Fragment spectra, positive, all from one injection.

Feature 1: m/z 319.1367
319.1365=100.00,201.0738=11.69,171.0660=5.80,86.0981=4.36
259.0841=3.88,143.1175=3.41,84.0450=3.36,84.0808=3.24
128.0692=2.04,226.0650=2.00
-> Low-mass fragments fit 84.0808 C5H10N+, 84.0450 C4H6NO+. Possible markers: 84.0808 (lysine or pipecolate immonium), 84.0450 (glutamate or glutamine fragment). Observed at 0.4 min.

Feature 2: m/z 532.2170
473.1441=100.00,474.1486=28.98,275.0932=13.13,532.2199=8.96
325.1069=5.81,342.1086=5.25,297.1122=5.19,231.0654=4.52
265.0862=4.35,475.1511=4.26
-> Neutral losses: C3H9N to 473.1441. Ranked ion formulas (unconfirmed): C25H35NNaO10+ 0.15. Observed at 2.9 min.

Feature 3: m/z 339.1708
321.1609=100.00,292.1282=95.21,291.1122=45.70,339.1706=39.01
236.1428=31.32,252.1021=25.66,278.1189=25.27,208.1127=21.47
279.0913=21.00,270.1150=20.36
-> Ion C20H23N2O3+, likely [M+H]+ of C20H22N2O3; structure open. Confidence 0.81. Observed at 2.8 min.
Assigned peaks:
  208.1127 = C15H14N+ (loss of C5H9NO3)
  236.1428 = C14H20O3+•
  252.1021 = C16H14NO2+ (loss of C4H9NO)
  270.1150 = C19H14N2+•
  278.1189 = C18H16NO2+ (loss of C2H7NO)
  279.0913 = C17H13NO3+•
  291.1122 = C18H15N2O2+ (loss of C2H8O)
  321.1609 = C20H21N2O2+ (loss of H2O)
  339.1706 = C20H23N2O3+ precursor

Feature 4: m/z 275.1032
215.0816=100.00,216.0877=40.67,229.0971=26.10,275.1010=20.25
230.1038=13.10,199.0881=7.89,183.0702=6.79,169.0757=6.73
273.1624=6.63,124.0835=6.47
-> Ion C14H15N2O4+, likely [M+H]+ of C14H14N2O4; structure open. This scan alone may not settle the call. Confidence 0.74. Observed at 2.7 min.
Assigned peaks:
  169.0757 = C11H9N2+ (loss of C3H6O4)
  199.0881 = C12H11N2O+ (loss of C2H4O3)
  215.0816 = C12H11N2O2+ (loss of C2H4O2)
  229.0971 = C13H13N2O2+ (loss of CH2O2)
  275.1010 = C14H15N2O4+ precursor
Possible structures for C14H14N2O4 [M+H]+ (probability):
  CC1(C(=O)O)NC(C(=O)O)Cc2c1[nH]c1ccccc21 0.25
  O=C(O)CC1NC(C(=O)O)Cc2c1[nH]c1ccccc21 (in silico) 0.04
  something else 0.71

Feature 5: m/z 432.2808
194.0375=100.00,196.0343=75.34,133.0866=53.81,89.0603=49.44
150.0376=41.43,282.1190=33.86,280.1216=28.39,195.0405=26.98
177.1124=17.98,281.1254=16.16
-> The ion is C18H42NO10+. This scan alone may not settle the call. Observed at 3.0 min.

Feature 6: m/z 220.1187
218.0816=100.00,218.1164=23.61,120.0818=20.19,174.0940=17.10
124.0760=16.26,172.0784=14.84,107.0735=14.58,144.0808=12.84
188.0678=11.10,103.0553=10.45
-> Ion formula probably C9H18NO5+. Some main peaks are unassigned, so the spectrum may be mixed. Observed at 0.6 min.

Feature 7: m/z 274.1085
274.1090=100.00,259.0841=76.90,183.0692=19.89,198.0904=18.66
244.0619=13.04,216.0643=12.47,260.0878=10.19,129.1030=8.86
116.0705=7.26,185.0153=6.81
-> Ion C15H16NO4+, likely [M+H]+ of C15H15NO4; structure open. Confidence 0.76. Observed at 0.7 min.
Assigned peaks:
  116.0705 = C5H10NO2+ (loss of C10H6O2)
  183.0692 = C12H9NO+•
  244.0619 = C13H10NO4+ (loss of C2H6)
  259.0841 = C14H13NO4+•
  274.1090 = C15H16NO4+ precursor

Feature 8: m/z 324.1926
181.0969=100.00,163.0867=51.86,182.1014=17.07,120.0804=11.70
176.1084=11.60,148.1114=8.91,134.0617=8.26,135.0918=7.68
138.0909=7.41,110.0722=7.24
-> Ion C16H26N3O4+, likely [M+H]+ of C16H25N3O4; structure open. Confidence 0.71. Observed at 2.7 min.
Assigned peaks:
  110.0722 = C5H8N3+
  120.0804 = C8H10N+
  135.0918 = C8H11N2+ (loss of C8H15NO4)
  138.0909 = C8H12NO+ (loss of C8H14N2O3)
  163.0867 = C9H11N2O+ (loss of C7H15NO3)
  176.1084 = C11H14NO+ (loss of C5H12N2O3)
  181.0969 = C9H13N2O2+ (loss of C7H13NO2)

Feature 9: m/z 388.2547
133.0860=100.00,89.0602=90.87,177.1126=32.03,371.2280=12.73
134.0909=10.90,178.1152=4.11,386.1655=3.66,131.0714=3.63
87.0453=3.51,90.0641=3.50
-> Likely Octaethylene glycol, OCCOCCOCCOCCOCCOCCOCCOCCO (C16H34O9, [M+NH4]+). Confidence 0.87. Observed at 2.8 min.
Assigned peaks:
  89.0602 = C4H9O2+ from *CCOCCO
  133.0860 = C6H13O3+ from *CCOCCOCCO
  177.1126 = C8H17O4+ from *CCOCCOCCOCCO
  371.2280 = C16H35O9+ (loss of NH3)
Possible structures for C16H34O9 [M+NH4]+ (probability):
  Octaethylene glycol, OCCOCCOCCOCCOCCOCCOCCOCCO 0.87
  something else 0.13

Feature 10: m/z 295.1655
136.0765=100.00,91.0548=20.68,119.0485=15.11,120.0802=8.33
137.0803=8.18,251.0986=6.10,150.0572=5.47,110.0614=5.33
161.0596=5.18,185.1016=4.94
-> Ion formula probably C15H23N2O4+. This ion alone may not settle the call. Confidence 0.53. Observed at 2.8 min.
Assigned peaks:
  91.0548 = C7H7+
  110.0614 = C6H8NO+ (loss of C9H15NO3)
  120.0802 = C8H10N+ (loss of C7H13NO4)
  136.0765 = C8H10NO+ (loss of C7H13NO3)
  161.0596 = C10H9O2+ (loss of C5H14N2O2)

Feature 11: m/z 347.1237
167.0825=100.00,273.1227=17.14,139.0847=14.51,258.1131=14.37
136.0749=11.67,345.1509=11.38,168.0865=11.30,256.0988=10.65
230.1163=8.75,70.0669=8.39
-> Ion formula probably C17H19N2O6+. This scan alone may not settle the call. Confidence 0.72. Observed at 0.9 min.
Assigned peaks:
  167.0825 = C8H11N2O2+ (loss of C9H8O4)
  256.0988 = C15H14NO3+ (loss of C2H5NO3)
  258.1131 = C15H16NO3+ (loss of C2H3NO3)

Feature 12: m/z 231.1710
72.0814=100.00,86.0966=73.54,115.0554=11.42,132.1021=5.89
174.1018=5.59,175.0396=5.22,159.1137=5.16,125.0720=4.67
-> Tentatively ValylIsoleucine, CCC(C)C(NC(=O)C(N)C(C)C)C(=O)O or a related isomer (C11H22N2O3, [M+H]+). Likely class: Carboxylic acids and derivatives. Confidence 0.54. Observed at 2.9 min.
Assigned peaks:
  72.0814 = C4H10N+ (loss of C7H13NO3)
  86.0966 = C5H12N+ (loss of C6H11NO3)
  115.0554 = C9H7+ (loss of C2H16N2O3)
  125.0720 = C6H9N2O+ (loss of C5H14O2)
  132.1021 = C6H14NO2+ (loss of C5H9NO)
  159.1137 = C7H15N2O2+ (loss of C4H8O)

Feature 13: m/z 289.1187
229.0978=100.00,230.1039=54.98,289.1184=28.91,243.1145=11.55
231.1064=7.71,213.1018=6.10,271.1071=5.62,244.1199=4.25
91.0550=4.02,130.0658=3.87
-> Ion C15H17N2O4+, likely [M+H]+ of C15H16N2O4; structure open. Confidence 0.77. Observed at 3.1 min.
Assigned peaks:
  91.0550 = C7H7+ (loss of C8H10N2O4)
  213.1018 = C13H13N2O+ (loss of C2H4O3)
  229.0978 = C13H13N2O2+ (loss of C2H4O2)
  243.1145 = C14H15N2O2+ (loss of CH2O2)
  289.1184 = C15H17N2O4+ precursor

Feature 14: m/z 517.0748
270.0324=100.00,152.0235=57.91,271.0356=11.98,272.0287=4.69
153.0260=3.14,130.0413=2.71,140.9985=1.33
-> Ion formula probably C16H20F2N6NaO6S2+. Confidence 0.90. Observed at 0.6 min.

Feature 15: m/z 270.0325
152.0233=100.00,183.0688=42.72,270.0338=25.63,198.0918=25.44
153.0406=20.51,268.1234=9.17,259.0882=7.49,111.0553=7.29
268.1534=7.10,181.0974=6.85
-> Tentatively Emtricitabine, Nc1nc(=O)n(C2CSC(CO)O2)cc1F (C8H10FN3O3S, [M+Na]+). Confidence 0.58. Observed at 0.6 min.
Assigned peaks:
  111.0553 = C5H7N2O+ (loss of C3H3FNNaO2S)
  270.0338 = C8H10FN3NaO3S+ precursor
Possible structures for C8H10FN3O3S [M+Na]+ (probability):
  Emtricitabine, Nc1nc(=O)n(C2CSC(CO)O2)cc1F 0.58
  Nc1nc(=O)n(C2COC(CO)S2)cc1F 0.05
  something else 0.37

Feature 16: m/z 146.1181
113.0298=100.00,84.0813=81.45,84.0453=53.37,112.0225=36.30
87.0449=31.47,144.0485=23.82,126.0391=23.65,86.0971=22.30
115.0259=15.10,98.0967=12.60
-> The ion is C7H16NO2+. Observed at 0.3 min.

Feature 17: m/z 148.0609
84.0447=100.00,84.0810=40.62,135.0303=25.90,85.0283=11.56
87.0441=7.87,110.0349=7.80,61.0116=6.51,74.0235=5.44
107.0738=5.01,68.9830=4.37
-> Ion C5H10NO4+, likely [M+H]+ of C5H9NO4; structure open. Likely class: Carboxylic acids and derivatives. Confidence 0.86. Observed at 0.3 min.
Assigned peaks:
  74.0235 = C2H4NO2+ (loss of C3H6O2)
  84.0447 = C4H6NO+ (loss of CH2O2 + H2O)
  85.0283 = C4H5O2+ (loss of CH5NO2)
  87.0441 = C4H7O2+ (loss of CH3NO2)
Possible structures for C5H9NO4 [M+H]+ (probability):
  glutamic acid, NC(CCC(=O)O)C(=O)O 0.34
  4-Hydroxyglutamate semialdehyde, NC(CC(O)C=O)C(=O)O 0.05
  something else 0.61

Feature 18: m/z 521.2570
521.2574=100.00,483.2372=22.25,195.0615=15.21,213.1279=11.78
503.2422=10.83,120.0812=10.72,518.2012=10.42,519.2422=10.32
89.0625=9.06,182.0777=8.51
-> Low-mass fragments fit 120.0812 C8H10N+. Possible markers: 120.0812 (phenylalanine immonium). Observed at 3.1 min.

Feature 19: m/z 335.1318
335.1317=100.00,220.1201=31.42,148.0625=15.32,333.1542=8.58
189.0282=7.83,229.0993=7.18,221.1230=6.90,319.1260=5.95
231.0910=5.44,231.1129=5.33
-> Unknown. Observed at 0.4 min.

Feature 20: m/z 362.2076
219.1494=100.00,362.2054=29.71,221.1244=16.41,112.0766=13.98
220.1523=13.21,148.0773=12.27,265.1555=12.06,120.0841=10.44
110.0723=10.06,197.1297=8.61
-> Ion C19H28N3O4+, likely [M+H]+ of C19H27N3O4; structure open. This scan alone may not settle the call. Confidence 0.87. Observed at 2.6 min.
Assigned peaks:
  110.0723 = C5H8N3+
  112.0766 = C6H10NO+
  197.1297 = C10H17N2O2+ (loss of C9H11NO2)
  219.1494 = C13H19N2O+ (loss of C6H9NO3)
  265.1555 = C14H21N2O3+ (loss of C5H7NO)
  362.2054 = C19H28N3O4+ precursor
Possible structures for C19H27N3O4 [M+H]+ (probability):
  Phe-Val-Pro, CC(C)C(NC(=O)C(N)Cc1ccccc1)C(=O)N1CCCC1C(=O)O 0.44
  Val-Phe-Pro, CC(C)C(N)C(=O)NC(Cc1ccccc1)C(=O)N1CCCC1C(=O)O 0.03
  something else 0.53

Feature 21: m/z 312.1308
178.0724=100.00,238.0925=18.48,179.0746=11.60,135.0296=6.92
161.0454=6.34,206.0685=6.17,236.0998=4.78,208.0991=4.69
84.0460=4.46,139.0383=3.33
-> Unknown. Observed at 2.5 min.

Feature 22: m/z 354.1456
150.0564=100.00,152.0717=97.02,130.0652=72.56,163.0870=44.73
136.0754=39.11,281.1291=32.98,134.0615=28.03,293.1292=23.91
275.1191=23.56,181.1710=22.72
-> Ion C19H20N3O4+, likely [M+H]+ of C19H19N3O4; structure open. Confidence 0.84. Observed at 2.7 min.
Assigned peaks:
  130.0652 = C9H8N+
  136.0754 = C8H10NO+
  150.0564 = C8H8NO2+
  152.0717 = C8H10NO2+
  163.0870 = C9H11N2O+ (loss of C10H9NO3)
  275.1191 = C18H15N2O+ (loss of CH5NO3)
  281.1291 = C17H17N2O2+ (loss of C2H3NO2)
  293.1292 = C18H17N2O2+ (loss of CH3NO2)
Possible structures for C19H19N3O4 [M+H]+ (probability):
  Cc1ncc(CO)c(C2NC(C(=O)O)Cc3c2[nH]c2ccccc32)c1O 0.46
  Cc1ncc(CO)c(C=NC(Cc2c[nH]c3ccccc23)C(=O)O)c1O 0.09
  O=C(O)C1=CC(=CC=NC(Cc2c[nH]c3ccccc23)C(=O)O)CCN1 0.03
  something else 0.42

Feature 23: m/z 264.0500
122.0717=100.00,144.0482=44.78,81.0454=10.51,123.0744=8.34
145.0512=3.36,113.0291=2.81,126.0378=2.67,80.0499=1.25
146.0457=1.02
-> Likely Acyclovir, Nc1nc(O)c2ncn(COCCO)c2n1 (C8H11N5O3, [M+K]+). Likely class: Imidazopyrimidines. This ion alone may not settle the call. Confidence 0.86. Observed at 0.3 min.
Assigned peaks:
  81.0454 = C4H5N2+ (loss of C4H6KN3O3)
  122.0717 = C6H8N3+ (loss of C2H3KN2O3)

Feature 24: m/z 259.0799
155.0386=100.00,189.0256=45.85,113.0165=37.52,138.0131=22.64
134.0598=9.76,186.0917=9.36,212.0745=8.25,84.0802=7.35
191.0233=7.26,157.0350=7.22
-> Low-mass fragments fit 84.0802 C5H10N+. Observed at 0.7 min.

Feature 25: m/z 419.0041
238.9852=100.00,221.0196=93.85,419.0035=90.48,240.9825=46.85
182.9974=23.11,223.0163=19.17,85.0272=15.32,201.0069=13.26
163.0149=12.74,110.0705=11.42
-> Likely Sucralose, OCC1OC(OC2(CCl)OC(CCl)C(O)C2O)C(O)C(O)C1Cl or a close isomer (C12H19Cl3O8, [M+Na]+). Confidence 0.81. Observed at 2.5 min.
Assigned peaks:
  85.0272 = C2H6NaO2+
  221.0196 = C6H11ClNaO5+ (loss of C6H8Cl2O3)
  223.0163 = C11H8ClO3+ (loss of CH11Cl2NaO5)
  238.9852 = C6H10Cl2NaO4+ (loss of C6H9ClO4)
  240.9825 = C11H7Cl2O2+ (loss of CH12ClNaO6)
  419.0035 = C12H19Cl3NaO8+ precursor
Possible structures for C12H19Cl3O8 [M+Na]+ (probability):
  Sucralose, OCC1OC(OC2(CCl)OC(CCl)C(O)C2O)C(O)C(O)C1Cl 0.30
  OC1C(CCl)OC(OC2(CCl)OC(CCl)C(O)C2O)C(O)C1O 0.18
  OCC1OC(CCl)(OC2OC(CCl)C(Cl)C(O)C2O)C(O)C1O 0.12
  OCC1(OC2OC(CCl)C(Cl)C(O)C2O)OC(CCl)C(O)C1O 0.11
  CC1(OC2OC(CO)C(Cl)C(O)C2O)OC(C(Cl)Cl)C(O)C1O 0.08
  something else 0.21

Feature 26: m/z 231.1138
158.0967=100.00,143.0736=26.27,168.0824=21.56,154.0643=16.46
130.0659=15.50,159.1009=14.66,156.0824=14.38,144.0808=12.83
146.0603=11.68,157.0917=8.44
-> Likely Tetrahydroharman-3-carboxylic acid, CC1NC(C(=O)O)Cc2c1[nH]c1ccccc21 (C13H14N2O2, [M+H]+). This scan alone may not settle the call. Confidence 0.80. Observed at 1.7 min.
Assigned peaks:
  130.0659 = C9H8N+ indolylmethyl (quinolinium)
  143.0736 = C10H9N+•
  144.0808 = C10H10N+ (loss of C3H5NO2)
  146.0603 = C9H8NO+ (loss of C4H7NO)
  158.0967 = C11H12N+ (loss of C2H3NO2)
Possible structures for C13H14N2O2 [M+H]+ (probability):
  Tetrahydroharman-3-carboxylic acid, CC1NC(C(=O)O)Cc2c1[nH]c1ccccc21 0.80
  something else 0.20

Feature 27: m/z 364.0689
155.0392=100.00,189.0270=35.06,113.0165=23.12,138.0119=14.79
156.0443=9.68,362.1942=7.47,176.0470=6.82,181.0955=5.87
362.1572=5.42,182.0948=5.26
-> Tentatively CC1N=C(CCSCc2csc(N=C(N)N)n2)NS(=O)(=O)N1 (C10H17N7O2S3, [M+H]+). Confidence 0.62. Observed at 1.3 min.
Assigned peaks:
  113.0165 = C4H5N2S+
  138.0119 = C5H4N3S+
  155.0392 = C5H7N4S+
  176.0470 = C8H6N3O2+ (loss of C2H12N4S3)
  189.0270 = C5H9N4S2+ (loss of C5H9N3O2S)
Possible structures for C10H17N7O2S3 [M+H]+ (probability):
  CC1N=C(CCSCc2csc(N=C(N)N)n2)NS(=O)(=O)N1 0.62
  something else 0.38

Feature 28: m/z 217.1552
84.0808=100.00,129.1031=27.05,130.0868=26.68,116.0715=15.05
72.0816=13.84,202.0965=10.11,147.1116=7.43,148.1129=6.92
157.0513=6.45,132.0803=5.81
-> Ion C10H21N2O3+, likely [M+H]+ of C10H20N2O3; structure open. Likely class: Carboxylic acids and derivatives. Confidence 0.80. Observed at 0.4 min.
Assigned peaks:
  72.0816 = C4H10N+ (loss of C6H11NO3)
  84.0808 = C5H10N+ (loss of C5H11NO3)
  116.0715 = C5H10NO2+ (loss of C5H11NO)
  129.1031 = C6H13N2O+ (loss of C4H8O2)
  130.0868 = C6H12NO2+ (loss of C4H9NO)
  132.0803 = C9H10N+ (loss of CH11NO3)
Possible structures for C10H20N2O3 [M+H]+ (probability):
  Lys-C4:0, CCCC(=O)NC(CCCCN)C(=O)O 0.21
  something else 0.79

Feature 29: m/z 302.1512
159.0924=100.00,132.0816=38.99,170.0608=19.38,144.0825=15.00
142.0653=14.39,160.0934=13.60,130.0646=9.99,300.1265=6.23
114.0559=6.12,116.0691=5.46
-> Likely trp-pro, NC(Cc1c[nH]c2ccccc12)C(=O)N1CCCC1C(=O)O or a close isomer (C16H19N3O3, [M+H]+). Confidence 0.82. Observed at 2.8 min.
Assigned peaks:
  114.0559 = C5H8NO2+ (loss of C11H12N2O)
  130.0646 = C9H8N+ (loss of C7H12N2O3)
  132.0816 = C9H10N+ (loss of C7H10N2O3)
  142.0653 = C10H8N+ (loss of C6H12N2O3)
  159.0924 = C10H11N2+ (loss of C6H9NO3)
  170.0608 = C11H8NO+ (loss of C5H12N2O2)
Possible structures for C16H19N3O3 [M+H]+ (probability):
  trp-pro, NC(Cc1c[nH]c2ccccc12)C(=O)N1CCCC1C(=O)O 0.82
  something else 0.18

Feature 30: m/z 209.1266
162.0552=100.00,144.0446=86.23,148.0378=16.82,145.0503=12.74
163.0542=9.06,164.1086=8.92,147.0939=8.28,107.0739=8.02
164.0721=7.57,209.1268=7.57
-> The ion is C9H18N2NaO2+. This ion alone may not settle the call. Some main peaks are unassigned, so the spectrum may be mixed. Observed at 0.8 min.

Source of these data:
Species: Homo sapiens
Instrument: maXis
Preparation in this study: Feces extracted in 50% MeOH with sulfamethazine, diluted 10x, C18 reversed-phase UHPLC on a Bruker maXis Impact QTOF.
Method: C18 RP-UHPLC, Bruker maXis Impact
Treatment: no buffer
Extract: 50% methanol
Material: feces
Clinical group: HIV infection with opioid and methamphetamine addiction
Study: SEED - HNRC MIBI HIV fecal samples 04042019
Tags: CMI, SEED, HIV, fecal, Human
